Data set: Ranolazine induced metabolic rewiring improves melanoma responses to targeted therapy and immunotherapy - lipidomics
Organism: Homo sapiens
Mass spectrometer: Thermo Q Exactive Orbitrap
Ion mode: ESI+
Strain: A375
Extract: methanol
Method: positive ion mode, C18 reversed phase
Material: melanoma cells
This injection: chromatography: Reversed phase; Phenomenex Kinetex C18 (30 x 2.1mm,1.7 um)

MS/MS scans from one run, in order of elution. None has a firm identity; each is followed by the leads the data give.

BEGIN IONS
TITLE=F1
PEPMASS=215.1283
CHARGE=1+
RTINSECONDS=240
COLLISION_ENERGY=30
123.0809 999 C8H11O+ (loss of C3H8O3)
97.0653 468 C6H9O+
92.1047 286
109.0658 245 C7H9O+
151.8863 184
69.9954 161
END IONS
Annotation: Best ion formula, uncertain: C11H19O4+. Estimated probability 0.56.

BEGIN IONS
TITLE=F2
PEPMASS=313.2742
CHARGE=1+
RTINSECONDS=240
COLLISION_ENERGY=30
91.0550 999 C7H7+
95.0864 968 C7H11+
109.1018 559 C8H13+
313.2742 555 C19H37O3+ precursor
132.0537 431
83.0859 414 C6H11+
97.0653 381 C6H9O+
END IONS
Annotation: Likely formula C19H36O3 ([M+H]+, ion C19H37O3+). Estimated probability 0.70. The spectrum may be mixed.

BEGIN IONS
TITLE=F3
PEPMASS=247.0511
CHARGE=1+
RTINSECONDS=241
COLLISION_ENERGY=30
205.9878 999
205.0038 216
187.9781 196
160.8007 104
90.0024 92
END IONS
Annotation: Likely inorganic or metal-containing ion. Estimated probability 0.80. The spectrum may be mixed.

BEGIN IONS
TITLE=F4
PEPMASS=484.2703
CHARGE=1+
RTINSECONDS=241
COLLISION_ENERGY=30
209.1174 999
135.0808 555 C9H11O+
88.1128 215 C5H14N+
91.0549 141 C7H7+
102.1287 115 C6H16N+
299.1612 92
92.1053 86
406.3447 61
103.0593 60
END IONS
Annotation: Best ion formula, uncertain: C28H38NO6+. This ion alone may not settle the call. Estimated probability 0.65.

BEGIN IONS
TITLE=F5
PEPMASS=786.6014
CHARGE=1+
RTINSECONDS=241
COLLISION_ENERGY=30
184.0733 999 C9H12O4+•
92.1028 173
760.0731 109
251.0639 103
END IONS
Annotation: Best ion formula, uncertain: C44H85NO8P+. Estimated probability 0.90.

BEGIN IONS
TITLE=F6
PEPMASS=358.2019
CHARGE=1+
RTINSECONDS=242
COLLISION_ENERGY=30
191.1068 999 C12H15O2+
161.0967 188 C11H13O+
135.0809 165 C9H11O+
336.2764 92
299.8759 90
281.2462 87
192.8050 83
88.1128 79
END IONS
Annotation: [M+NH4]+ of C21H24O4, probably Bisphenol A diglycidyl ether, CC(C)(c1ccc(OCC2CO2)cc1)c1ccc(OCC2CO2)cc1. Estimated probability 0.87.
Candidates for C21H24O4 [M+NH4]+, with the chance of each: Bisphenol A diglycidyl ether, CC(C)(c1ccc(OCC2CO2)cc1)c1ccc(OCC2CO2)cc1 (0.87); not listed (0.13)

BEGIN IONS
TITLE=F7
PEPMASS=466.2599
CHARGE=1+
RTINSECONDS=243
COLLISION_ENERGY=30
191.1068 999 C12H15O2+
91.0549 485 C7H7+
209.1173 457
92.1032 337
135.0811 303 C9H11O+
427.8433 276
88.1129 260
199.1049 246
229.8243 241
197.0743 232
248.1911 208
END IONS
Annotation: Best ion formula, uncertain: C28H36NO5+. This scan alone may not settle the call. Estimated probability 0.75.

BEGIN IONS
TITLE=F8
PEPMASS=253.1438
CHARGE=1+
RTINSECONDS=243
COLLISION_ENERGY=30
123.0810 999 C8H11O+
107.0860 896 C8H11+
109.1016 829 C8H13+
92.1035 721
69.0703 713 C5H9+
177.8223 666
136.1681 645
106.8765 605
153.0917 600 C9H13O2+
62.0208 526
END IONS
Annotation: Best ion formula, uncertain: C14H21O4+. This scan alone may not settle the call. Estimated probability 0.72. The spectrum may be mixed.

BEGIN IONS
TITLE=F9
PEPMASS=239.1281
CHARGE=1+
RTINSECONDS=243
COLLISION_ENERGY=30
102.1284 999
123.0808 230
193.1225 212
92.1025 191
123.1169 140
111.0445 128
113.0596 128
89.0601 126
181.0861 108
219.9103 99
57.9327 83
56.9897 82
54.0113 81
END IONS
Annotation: Composition C13H19O4+; not identified further. Possibly formed in the source. Much of the strong signal is not assigned to this ion. The spectrum may be mixed.

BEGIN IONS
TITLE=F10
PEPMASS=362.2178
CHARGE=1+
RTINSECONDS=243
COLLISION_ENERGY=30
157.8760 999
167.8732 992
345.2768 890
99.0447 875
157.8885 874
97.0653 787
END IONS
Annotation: Best ion formula, uncertain: C17H32NO7+. This scan alone may not settle the call. Much of the strong signal is not assigned to this ion. The spectrum may be mixed.

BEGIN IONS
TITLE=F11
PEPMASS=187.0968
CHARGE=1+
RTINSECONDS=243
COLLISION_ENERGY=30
127.0755 999 C7H11O2+ (loss of C2H4O2)
109.0653 906 C7H9O+ (loss of C2H6O3)
145.0984 541
99.0810 480 C6H11O+ (loss of C3H4O3)
81.0708 415 C6H9+
117.0899 362
123.0441 337 C7H7O2+ (loss of C2H8O2)
50.0609 265
52.9446 245
END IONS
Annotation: Best ion formula, uncertain: C9H15O4+. Estimated probability 0.57. The spectrum may be mixed.

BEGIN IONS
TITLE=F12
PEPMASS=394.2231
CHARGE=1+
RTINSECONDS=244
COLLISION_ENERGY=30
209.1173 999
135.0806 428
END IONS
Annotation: Best ion formula, uncertain: C21H32NO6+. This scan alone may not settle the call.

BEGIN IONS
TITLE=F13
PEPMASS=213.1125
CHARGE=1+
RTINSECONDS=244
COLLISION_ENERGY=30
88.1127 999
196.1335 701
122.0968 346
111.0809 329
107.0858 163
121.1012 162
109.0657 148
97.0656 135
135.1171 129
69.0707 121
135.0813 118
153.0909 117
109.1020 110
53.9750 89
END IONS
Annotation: Best ion formula, uncertain: C11H17O4+. The call may need more than this one scan. Much of the strong signal is not assigned to this ion. The spectrum may be mixed.

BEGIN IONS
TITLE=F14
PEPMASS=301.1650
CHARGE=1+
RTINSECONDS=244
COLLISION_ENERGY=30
97.0655 999 C6H9O+
92.1029 723
99.0451 607 C5H7O2+
101.0601 491 C5H9O2+
155.1186 432
111.1396 416
END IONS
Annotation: Best ion formula, uncertain: C15H25O6+. This ion alone may not settle the call. Estimated probability 0.86.

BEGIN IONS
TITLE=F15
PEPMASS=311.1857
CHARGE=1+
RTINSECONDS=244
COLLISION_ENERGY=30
123.0811 999 C8H11O+
109.1017 781 C8H13+
92.1044 599
111.0812 477 C7H11O+
164.9049 444
194.1601 421
END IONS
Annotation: Best ion formula, uncertain: C17H27O5+. The call may need more than this one scan. Estimated probability 0.80. The spectrum may be mixed.

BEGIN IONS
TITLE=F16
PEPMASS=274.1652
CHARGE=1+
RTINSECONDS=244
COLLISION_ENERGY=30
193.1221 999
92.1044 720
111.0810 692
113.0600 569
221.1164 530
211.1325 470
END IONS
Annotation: Composition C13H24NO5+; not identified further. This scan alone may not settle the call. The spectrum may be mixed.

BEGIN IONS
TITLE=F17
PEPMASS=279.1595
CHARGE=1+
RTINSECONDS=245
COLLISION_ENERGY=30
149.0235 999 C8H5O3+
57.0709 142 C4H9+
END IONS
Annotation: Tentatively MEHP, CCCCC(CC)COC(=O)c1ccccc1C(=O)O or a related isomer (C16H22O4, [M+H]+). Class: Benzene and substituted derivatives. Estimated probability 0.65.
Candidates for C16H22O4 [M+H]+, with the chance of each: MEHP, CCCCC(CC)COC(=O)c1ccccc1C(=O)O (0.33); Octyl hydrogen phthalate, CCCCCCCCOC(=O)c1ccccc1C(=O)O (0.04); not listed (0.63)

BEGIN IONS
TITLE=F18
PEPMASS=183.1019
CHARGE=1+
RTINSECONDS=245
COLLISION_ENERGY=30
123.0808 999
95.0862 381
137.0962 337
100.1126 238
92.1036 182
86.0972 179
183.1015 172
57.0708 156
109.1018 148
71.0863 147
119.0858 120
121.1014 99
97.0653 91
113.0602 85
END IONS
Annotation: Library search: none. No confident formula. Mass differences fit CH2O2 to 137.0962, C2H4O2 to 123.0808. Small ions: 123.0808 C8H11O+, 121.1014 C9H13+, 119.0858 C9H11+, 113.0602 C6H9O2+, 109.1018 C8H13+, 97.0653 C6H9O+, 95.0862 C7H11+, 71.0863 C5H11+, 57.0708 C4H9+. The spectrum may be mixed.

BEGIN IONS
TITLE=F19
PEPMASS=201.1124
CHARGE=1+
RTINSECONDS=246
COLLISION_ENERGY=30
115.0759 999 C6H11O2+ (loss of C4H6O2)
97.0655 981 C6H9O+
95.0859 914 C7H11+
66.9018 460
END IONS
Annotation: Best ion formula, uncertain: C10H17O4+. Estimated probability 0.88. The spectrum may be mixed.
Candidates for C10H16O4 [M+H]+, with the chance of each: (3,3-dimethyl-1,4-dioxan-2-yl) 2-methylprop-2-enoate, C=C(C)C(=O)OC1OCCOC1(C)C (0.13); O-(Z)-2-Hexenoyl-3-hydroxybutyric acid, CCCC=CC(=O)OC(C)CC(=O)O (0.04); not listed (0.83)

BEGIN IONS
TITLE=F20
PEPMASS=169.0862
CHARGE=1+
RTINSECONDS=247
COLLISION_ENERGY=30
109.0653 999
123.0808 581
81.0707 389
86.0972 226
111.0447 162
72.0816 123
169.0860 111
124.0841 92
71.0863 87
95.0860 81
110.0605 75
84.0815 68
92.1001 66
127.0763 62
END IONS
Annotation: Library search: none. No confident formula. Mass differences fit CH2O2 to 123.0808, C2H4O2 to 109.0653. Small ions: 127.0763 C7H11O2+, 123.0808 C8H11O+, 111.0447 C6H7O2+, 110.0605 C6H8NO+, 109.0653 C7H9O+, 95.0860 C7H11+, 81.0707 C6H9+, 71.0863 C5H11+. The spectrum may be mixed.

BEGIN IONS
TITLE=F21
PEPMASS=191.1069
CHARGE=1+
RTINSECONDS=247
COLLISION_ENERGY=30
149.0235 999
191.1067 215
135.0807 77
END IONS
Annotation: Composition C12H15O2+; not identified further. This ion alone may not settle the call. Much of the strong signal is not assigned to this ion. The spectrum may be mixed.

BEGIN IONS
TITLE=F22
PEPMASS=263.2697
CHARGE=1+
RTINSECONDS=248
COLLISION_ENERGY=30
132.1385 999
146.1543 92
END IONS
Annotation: Possibly a dimer of the ion at 132.1385. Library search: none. No confident formula. Small ions: 146.1543 C8H20NO+, 132.1385 C7H18NO+.

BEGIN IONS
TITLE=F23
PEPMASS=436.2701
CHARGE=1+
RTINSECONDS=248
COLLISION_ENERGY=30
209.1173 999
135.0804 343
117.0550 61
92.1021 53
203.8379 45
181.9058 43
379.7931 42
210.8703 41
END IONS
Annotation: Best ion formula, uncertain: C24H38NO6+. This scan alone may not settle the call.

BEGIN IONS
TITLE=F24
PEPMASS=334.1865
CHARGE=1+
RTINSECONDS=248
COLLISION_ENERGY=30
113.0606 999 C6H9O2+
78.0286 997
101.0605 984 C5H9O2+
68.9827 836
97.0652 828 C6H9O+
212.9413 826
95.0860 797 C7H11+
78.0913 688
END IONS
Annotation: Likely formula C15H24O7 ([M+NH4]+, ion C15H28NO7+). This scan alone may not settle the call. Estimated probability 0.75.

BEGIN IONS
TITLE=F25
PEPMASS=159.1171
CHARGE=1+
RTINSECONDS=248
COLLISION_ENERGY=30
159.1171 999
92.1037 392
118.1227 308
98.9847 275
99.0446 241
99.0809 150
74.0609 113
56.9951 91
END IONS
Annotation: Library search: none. No confident formula.

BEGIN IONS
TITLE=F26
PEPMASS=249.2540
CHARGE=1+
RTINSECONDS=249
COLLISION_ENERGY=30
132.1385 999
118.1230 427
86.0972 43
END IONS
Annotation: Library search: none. No confident formula. Small ions: 132.1385 C7H18NO+, 118.1230 C6H16NO+.

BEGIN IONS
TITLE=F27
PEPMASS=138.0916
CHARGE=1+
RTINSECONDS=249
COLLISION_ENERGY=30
138.0915 999 C8H12NO+ precursor
110.0966 10 C7H12N+ (loss of CO)
96.0815 9 C6H10N+ (loss of C2H2O)
95.0736 6
120.0810 6 C8H10N+ (loss of H2O)
END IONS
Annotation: Likely formula C8H11NO ([M+H]+, ion C8H12NO+). Estimated probability 0.79.

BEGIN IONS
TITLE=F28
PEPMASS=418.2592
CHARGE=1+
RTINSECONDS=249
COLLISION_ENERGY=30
191.1064 999
135.0806 688 C9H11O+
209.1177 531 C12H17O3+
88.1128 477
117.0548 153 C5H9O3+
161.0968 150 C11H13O+
135.9705 142
125.0765 137
143.1840 128
295.0407 119
73.0221 113
END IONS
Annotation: Composition C24H36NO5+; not identified further. Estimated probability 1.00. The spectrum may be mixed.

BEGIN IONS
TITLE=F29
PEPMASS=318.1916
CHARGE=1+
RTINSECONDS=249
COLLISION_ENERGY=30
99.0445 999 C5H7O2+
97.0654 417 C6H9O+
92.1023 389
101.0608 299 C5H9O2+
284.2635 277
244.8144 274
73.9705 263
END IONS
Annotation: Best ion formula, uncertain: C15H28NO6+. Estimated probability 0.89.
